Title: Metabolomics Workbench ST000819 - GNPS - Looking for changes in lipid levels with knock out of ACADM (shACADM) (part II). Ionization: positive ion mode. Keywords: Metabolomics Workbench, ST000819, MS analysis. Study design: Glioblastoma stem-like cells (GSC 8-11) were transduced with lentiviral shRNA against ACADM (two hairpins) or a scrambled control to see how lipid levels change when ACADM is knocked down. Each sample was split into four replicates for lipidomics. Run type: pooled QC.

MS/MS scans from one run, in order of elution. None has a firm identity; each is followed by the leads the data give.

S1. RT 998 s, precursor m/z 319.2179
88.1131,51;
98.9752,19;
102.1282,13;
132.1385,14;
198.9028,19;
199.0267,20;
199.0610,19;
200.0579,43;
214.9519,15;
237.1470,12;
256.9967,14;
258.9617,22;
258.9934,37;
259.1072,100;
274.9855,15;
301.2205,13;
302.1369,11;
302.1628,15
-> Small ions: 132.1385 C7H18NO+, 102.1282 C6H16N+, 88.1131 C5H14N+.

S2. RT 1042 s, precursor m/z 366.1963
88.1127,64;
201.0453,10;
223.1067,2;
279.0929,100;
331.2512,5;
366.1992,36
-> Ranked ion formulas (unconfirmed): C25H24N3+ (66% of fragment height). Assuming C25H24N3+: fragments: 279.0929 C20H11N2+, 88.1127 C5H14N+.

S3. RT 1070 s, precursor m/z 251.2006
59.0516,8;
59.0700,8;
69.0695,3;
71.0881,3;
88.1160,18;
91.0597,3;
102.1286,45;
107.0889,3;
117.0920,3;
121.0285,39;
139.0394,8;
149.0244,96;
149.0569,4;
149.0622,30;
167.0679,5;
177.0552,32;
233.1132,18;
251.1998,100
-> Ion formula probably C16H27O2+. Possibly formed in the source.

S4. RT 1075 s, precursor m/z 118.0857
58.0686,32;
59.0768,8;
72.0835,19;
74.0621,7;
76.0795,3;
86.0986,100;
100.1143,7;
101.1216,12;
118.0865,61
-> Ion formula probably C5H12NO2+. The call may need more than this one scan.

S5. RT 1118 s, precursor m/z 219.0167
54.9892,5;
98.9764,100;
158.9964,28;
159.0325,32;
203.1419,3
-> Likely metal adduct ion.
